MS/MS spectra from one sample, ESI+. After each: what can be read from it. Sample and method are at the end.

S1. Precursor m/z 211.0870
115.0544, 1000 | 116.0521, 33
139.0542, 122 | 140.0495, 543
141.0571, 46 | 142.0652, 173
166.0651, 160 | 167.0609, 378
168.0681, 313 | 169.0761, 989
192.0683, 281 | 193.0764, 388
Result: Mass differences fit H2O to 193.0764, C2H2O to 169.0761, CH3NO to 166.0651. Peaks explained: 193.0764 C13H9N2+, 169.0761 C11H9N2+, 140.0495 C10H6N+, 115.0544 C9H7+. [M+H]+ of C13H10N2O; a weak lead is 1-acetyl beta carboline, CC(=O)c1nccc2c1[nH]c1ccccc12 or something close to it. Confidence 0.58. It comes off at 12.3 min.
Possible structures for C13H10N2O [M+H]+ (probability): 1-acetyl beta carboline, CC(=O)c1nccc2c1[nH]c1ccccc12, p=0.48; 1-(1H-perimidin-2-yl)ethanone, CC(=O)C1=Nc2cccc3cccc(c23)N1, p=0.06; 1-(9H-pyrido[3,4-b]indol-4-yl)ethanone, CC(=O)c1cncc2[nH]c3ccccc3c12, p=0.03; not listed, p=0.43

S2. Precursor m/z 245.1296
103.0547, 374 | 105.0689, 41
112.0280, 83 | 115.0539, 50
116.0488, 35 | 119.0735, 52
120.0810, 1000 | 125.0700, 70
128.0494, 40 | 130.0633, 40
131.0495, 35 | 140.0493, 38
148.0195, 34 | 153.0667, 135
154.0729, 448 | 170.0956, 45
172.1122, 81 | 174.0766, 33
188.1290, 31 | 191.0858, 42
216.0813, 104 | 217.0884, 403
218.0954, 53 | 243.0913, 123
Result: [M+H]+ of C14H16N2O2; probably cyclo(L-Phe-D-Pro), O=C1NC(Cc2ccccc2)C(=O)N2CCCC12 or a near isomer. Class: Carboxylic acids and derivatives. Confidence 0.83. It comes off at 10.2 min.
Possible structures for C14H16N2O2 [M+H]+ (probability): cyclo(L-Phe-D-Pro), O=C1NC(Cc2ccccc2)C(=O)N2CCCC12, p=0.83; not listed, p=0.17

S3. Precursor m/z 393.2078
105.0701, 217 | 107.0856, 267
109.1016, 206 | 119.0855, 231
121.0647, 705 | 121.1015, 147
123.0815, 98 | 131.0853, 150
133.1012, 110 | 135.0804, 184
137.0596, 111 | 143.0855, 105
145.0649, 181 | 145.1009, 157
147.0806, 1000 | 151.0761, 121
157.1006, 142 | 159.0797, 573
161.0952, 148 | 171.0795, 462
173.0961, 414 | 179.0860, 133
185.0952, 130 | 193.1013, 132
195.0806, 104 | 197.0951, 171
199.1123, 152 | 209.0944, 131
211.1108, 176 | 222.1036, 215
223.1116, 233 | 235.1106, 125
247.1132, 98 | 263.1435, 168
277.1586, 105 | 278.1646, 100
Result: Fragments: 159.0797 C11H11O+, 147.0806 C10H11O+, 121.0647 C8H9O+. [M+H]+ of C22H29FO5; probably Dexamethasone, CC1CC2C3CCC4=CC(=O)C=CC4(C)C3(F)C(O)CC2(C)C1(O)C(=O)CO or a near isomer. Class: Steroids and steroid derivatives. Confidence 0.71. It comes off at 11.4 min.
Possible structures for C22H29FO5 [M+H]+ (probability): Dexamethasone, CC1CC2C3CCC4=CC(=O)C=CC4(C)C3(F)C(O)CC2(C)C1(O)C(=O)CO, p=0.13; CC1CC2C3CCC(O)(C(=O)CO)C3(C)CC(O)C2(F)C2(C)C=CC(=O)C=C12, p=0.04; CC1CC2C3CCC4=CC(=O)C=CC4(C)C3(F)C(O)CC2(C)C(O)(CO)C1=O, p=0.04; CC1CC2C3CCC4=CC(=O)C=CC4(C)C3(F)C(O)CC2(C)C(=O)C1(O)CO, p=0.03; not listed, p=0.76

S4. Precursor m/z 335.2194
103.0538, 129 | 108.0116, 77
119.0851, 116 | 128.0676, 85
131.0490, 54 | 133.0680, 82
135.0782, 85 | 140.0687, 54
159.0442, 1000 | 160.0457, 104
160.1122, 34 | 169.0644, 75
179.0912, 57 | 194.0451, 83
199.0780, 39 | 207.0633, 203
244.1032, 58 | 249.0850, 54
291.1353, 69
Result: Fragments: 207.0633 C9H12NaO4+, 135.0782 C7H12NaO+, 119.0851 C9H11+, 103.0538 C8H7+. Best ion formula, uncertain: C18H32NaO4+. It comes off at 14.4 min.

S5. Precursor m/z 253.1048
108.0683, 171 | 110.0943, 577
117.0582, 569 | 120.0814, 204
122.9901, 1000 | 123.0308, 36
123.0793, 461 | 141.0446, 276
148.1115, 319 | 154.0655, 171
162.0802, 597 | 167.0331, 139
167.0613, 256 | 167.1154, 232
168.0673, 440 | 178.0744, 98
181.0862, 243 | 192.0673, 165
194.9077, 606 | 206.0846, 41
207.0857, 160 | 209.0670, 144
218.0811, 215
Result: Low-mass fragments fit 154.0655 C11H8N+, 141.0446 C9H5N2+, 120.0814 C8H10N+. Commonly read as 120.0814 (phenylalanine immonium), though other structures fit. It comes off at 10.1 min.

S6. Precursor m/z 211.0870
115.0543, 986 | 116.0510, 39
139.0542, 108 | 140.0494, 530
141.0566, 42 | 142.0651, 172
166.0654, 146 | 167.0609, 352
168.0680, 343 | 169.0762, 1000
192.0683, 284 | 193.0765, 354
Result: Mass differences fit H2O to 193.0765, C2H2O to 169.0762, CH3NO to 166.0654. Main product ions: 193.0765 C13H9N2+, 169.0762 C11H9N2+, 140.0494 C10H6N+, 115.0543 C9H7+. [M+H]+ of C13H10N2O; a weak lead is 1-acetyl beta carboline, CC(=O)c1nccc2c1[nH]c1ccccc12 or something close to it. Confidence 0.58. It comes off at 12.4 min.
Possible structures for C13H10N2O [M+H]+ (probability): 1-acetyl beta carboline, CC(=O)c1nccc2c1[nH]c1ccccc12, p=0.48; 1-(1H-perimidin-2-yl)ethanone, CC(=O)C1=Nc2cccc3cccc(c23)N1, p=0.06; 1-(9H-pyrido[3,4-b]indol-4-yl)ethanone, CC(=O)c1cncc2[nH]c3ccccc3c12, p=0.03; not listed, p=0.43

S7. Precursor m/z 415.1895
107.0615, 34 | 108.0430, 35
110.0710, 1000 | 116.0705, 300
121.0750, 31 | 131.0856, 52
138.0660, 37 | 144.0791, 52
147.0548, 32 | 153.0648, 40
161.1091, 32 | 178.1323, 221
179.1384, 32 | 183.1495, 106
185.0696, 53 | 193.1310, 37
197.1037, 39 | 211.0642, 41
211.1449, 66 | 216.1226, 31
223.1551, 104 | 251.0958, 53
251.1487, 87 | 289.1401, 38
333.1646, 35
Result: [M+Na]+ of C22H29FO5; a weak lead is Dexamethasone, CC1CC2C3CCC4=CC(=O)C=CC4(C)C3(F)C(O)CC2(C)C1(O)C(=O)CO or something close to it. Class: Steroids and steroid derivatives. Another ion of the same compound would help confirm this. Confidence 0.68. It comes off at 11.0 min.

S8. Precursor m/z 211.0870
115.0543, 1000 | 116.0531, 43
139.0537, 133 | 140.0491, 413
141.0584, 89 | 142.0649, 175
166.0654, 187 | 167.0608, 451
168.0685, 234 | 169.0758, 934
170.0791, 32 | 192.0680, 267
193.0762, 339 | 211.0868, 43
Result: Mass differences fit H2O to 193.0762, C2H2O to 169.0758, CH3NO to 166.0654. Peaks explained: 169.0758 C11H9N2+, 167.0608 C11H7N2+, 140.0491 C10H6N+, 115.0543 C9H7+. [M+H]+ of C13H10N2O; a weak lead is 1-acetyl beta carboline, CC(=O)c1nccc2c1[nH]c1ccccc12 or something close to it. Confidence 0.58. It comes off at 12.5 min.
Possible structures for C13H10N2O [M+H]+ (probability): 1-acetyl beta carboline, CC(=O)c1nccc2c1[nH]c1ccccc12, p=0.48; 1-(1H-perimidin-2-yl)ethanone, CC(=O)C1=Nc2cccc3cccc(c23)N1, p=0.06; 1-(9H-pyrido[3,4-b]indol-4-yl)ethanone, CC(=O)c1cncc2[nH]c3ccccc3c12, p=0.03; not listed, p=0.43

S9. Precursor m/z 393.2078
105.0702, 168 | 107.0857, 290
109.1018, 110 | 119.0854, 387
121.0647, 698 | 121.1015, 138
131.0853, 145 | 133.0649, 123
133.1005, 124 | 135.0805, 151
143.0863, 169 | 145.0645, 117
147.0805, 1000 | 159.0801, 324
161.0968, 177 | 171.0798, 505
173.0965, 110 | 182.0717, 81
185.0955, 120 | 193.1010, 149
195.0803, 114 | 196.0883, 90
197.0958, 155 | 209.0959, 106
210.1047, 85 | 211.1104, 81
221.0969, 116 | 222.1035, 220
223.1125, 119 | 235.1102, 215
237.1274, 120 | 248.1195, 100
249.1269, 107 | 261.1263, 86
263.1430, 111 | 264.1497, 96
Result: Fragments: 171.0798 C12H11O+, 147.0805 C10H11O+, 121.0647 C8H9O+. [M+H]+ of C22H29FO5; probably Dexamethasone, CC1CC2C3CCC4=CC(=O)C=CC4(C)C3(F)C(O)CC2(C)C1(O)C(=O)CO or a near isomer. Class: Steroids and steroid derivatives. Confidence 0.72. It comes off at 11.3 min.
Possible structures for C22H29FO5 [M+H]+ (probability): Dexamethasone, CC1CC2C3CCC4=CC(=O)C=CC4(C)C3(F)C(O)CC2(C)C1(O)C(=O)CO, p=0.13; CC1CC2C3CCC(O)(C(=O)CO)C3(C)CC(O)C2(F)C2(C)C=CC(=O)C=C12, p=0.04; CC1CC2C3CCC4=CC(=O)C=CC4(C)C3(F)C(O)CC2(C)C(O)(CO)C1=O, p=0.04; CC1CC2C3CCC4=CC(=O)C=CC4(C)C3(F)C(O)CC2(C)C(=O)C1(O)CO, p=0.03; not listed, p=0.76

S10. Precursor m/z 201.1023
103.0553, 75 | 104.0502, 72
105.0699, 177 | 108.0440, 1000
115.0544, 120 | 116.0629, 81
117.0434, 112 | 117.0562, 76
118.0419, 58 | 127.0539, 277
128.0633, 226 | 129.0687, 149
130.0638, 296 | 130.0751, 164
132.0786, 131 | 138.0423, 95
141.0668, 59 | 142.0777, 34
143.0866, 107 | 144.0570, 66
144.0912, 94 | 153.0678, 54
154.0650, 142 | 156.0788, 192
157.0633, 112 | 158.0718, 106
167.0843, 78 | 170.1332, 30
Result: [M+H]+ of C12H12N2O; best candidate, uncertain: 4,4`-Oxydianiline, Nc1ccc(Oc2ccc(N)cc2)cc1. The call may need more than this one scan. Confidence 0.64. It comes off at 10.6 min.
Possible structures for C12H12N2O [M+H]+ (probability): 4,4`-Oxydianiline, Nc1ccc(Oc2ccc(N)cc2)cc1, p=0.64; not listed, p=0.36

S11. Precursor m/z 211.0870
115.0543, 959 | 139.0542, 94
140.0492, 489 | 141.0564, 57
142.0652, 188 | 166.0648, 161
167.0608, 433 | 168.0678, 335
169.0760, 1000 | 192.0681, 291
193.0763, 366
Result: Mass differences fit H2O to 193.0763, C2H2O to 169.0760, CH3NO to 166.0648. Fragment formulas: 193.0763 C13H9N2+, 169.0760 C11H9N2+, 167.0608 C11H7N2+, 142.0652 C10H8N+, 140.0492 C10H6N+, 115.0543 C9H7+. [M+H]+ of C13H10N2O; a weak lead is 1-acetyl beta carboline, CC(=O)c1nccc2c1[nH]c1ccccc12 or something close to it. Confidence 0.58. It comes off at 12.4 min.
Possible structures for C13H10N2O [M+H]+ (probability): 1-acetyl beta carboline, CC(=O)c1nccc2c1[nH]c1ccccc12, p=0.48; 1-(1H-perimidin-2-yl)ethanone, CC(=O)C1=Nc2cccc3cccc(c23)N1, p=0.06; 1-(9H-pyrido[3,4-b]indol-4-yl)ethanone, CC(=O)c1cncc2[nH]c3ccccc3c12, p=0.03; not listed, p=0.43

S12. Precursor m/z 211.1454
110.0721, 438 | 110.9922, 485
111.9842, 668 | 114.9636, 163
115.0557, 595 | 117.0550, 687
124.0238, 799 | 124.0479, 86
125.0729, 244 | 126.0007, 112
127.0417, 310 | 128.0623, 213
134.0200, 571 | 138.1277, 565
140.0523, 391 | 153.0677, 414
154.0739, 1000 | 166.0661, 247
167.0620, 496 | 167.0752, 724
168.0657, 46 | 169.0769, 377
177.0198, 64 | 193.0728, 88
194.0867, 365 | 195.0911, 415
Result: Low-mass fragments fit 138.1277 C9H16N+. It comes off at 10.3 min.

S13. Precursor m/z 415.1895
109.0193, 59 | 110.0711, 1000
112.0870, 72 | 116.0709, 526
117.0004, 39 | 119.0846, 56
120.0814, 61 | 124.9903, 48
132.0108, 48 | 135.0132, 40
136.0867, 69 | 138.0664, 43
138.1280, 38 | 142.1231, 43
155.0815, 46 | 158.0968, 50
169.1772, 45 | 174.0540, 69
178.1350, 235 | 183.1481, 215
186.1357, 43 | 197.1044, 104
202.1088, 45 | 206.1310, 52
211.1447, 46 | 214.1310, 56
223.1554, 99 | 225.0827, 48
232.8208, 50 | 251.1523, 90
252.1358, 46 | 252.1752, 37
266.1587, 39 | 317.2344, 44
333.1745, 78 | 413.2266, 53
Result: [M+Na]+ of C22H29FO5; a weak lead is Dexamethasone, CC1CC2C3CCC4=CC(=O)C=CC4(C)C3(F)C(O)CC2(C)C1(O)C(=O)CO or something close to it. Class: Steroids and steroid derivatives. Another ion of the same compound would help confirm this. Confidence 0.66. It comes off at 10.9 min.

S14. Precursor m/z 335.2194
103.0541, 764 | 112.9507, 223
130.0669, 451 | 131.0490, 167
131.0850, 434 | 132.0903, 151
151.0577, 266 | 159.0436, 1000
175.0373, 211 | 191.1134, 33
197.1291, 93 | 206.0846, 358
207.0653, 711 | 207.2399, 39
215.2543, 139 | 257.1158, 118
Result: Low-mass fragments fit 131.0850 C10H11+, 103.0541 C8H7+. It comes off at 14.5 min.

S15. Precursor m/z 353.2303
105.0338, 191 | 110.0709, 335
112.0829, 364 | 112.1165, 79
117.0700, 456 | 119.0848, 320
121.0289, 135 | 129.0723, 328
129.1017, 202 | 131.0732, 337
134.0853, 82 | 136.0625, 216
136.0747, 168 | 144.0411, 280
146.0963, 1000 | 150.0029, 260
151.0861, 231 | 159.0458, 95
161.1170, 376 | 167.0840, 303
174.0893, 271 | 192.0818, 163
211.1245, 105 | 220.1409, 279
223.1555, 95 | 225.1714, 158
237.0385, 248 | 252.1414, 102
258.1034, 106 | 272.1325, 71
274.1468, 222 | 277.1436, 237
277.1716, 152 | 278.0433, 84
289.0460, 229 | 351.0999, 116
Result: Low-mass fragments fit 161.1170 C8H17O3+, 146.0963 C10H12N+, 117.0700 C9H9+, 110.0709 C5H8N3+. Commonly read as 110.0709 (histidine immonium), though other structures fit. It comes off at 12.0 min.

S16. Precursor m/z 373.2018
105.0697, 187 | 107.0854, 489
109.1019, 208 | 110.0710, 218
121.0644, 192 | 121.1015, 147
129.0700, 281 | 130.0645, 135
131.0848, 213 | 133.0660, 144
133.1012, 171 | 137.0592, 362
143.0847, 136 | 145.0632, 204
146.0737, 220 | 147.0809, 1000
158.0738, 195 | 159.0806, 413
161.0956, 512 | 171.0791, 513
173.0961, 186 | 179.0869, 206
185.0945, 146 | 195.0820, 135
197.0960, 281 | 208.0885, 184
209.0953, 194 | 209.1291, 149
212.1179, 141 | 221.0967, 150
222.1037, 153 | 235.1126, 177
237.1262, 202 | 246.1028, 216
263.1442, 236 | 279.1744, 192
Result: Fragment formulas: 161.0956 C11H13O+, 147.0809 C10H11O+, 107.0854 C8H11+. Ion C22H29O5+, likely [M+H]+ of C22H28O5; structure open. Class: Steroids and steroid derivatives. Confidence 0.85. It comes off at 11.5 min.
Possible structures for C22H28O5 [M+H]+ (probability): meprednisone, CC1CC2C3CC=C4CC(=O)C=CC4(C)C3C(=O)CC2(C)C1(O)C(=O)CO, p=0.30; CC1CC2C(C(=O)CC3(C)C2CCC3(O)C(=O)CO)C2(C)C=CC(=O)C=C12, p=0.04; CC12C=CC(=O)C=C1CCC1C2C(=O)CC2(C)C(O)(C(=O)CO)CCC12C, p=0.04; not listed, p=0.62

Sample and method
Species named by the depositors: Environmental
Acquired on: Agilent 6545 LC/Q-TOF
Sample: medium: GAM medium; treatment: Betamethasone
Title: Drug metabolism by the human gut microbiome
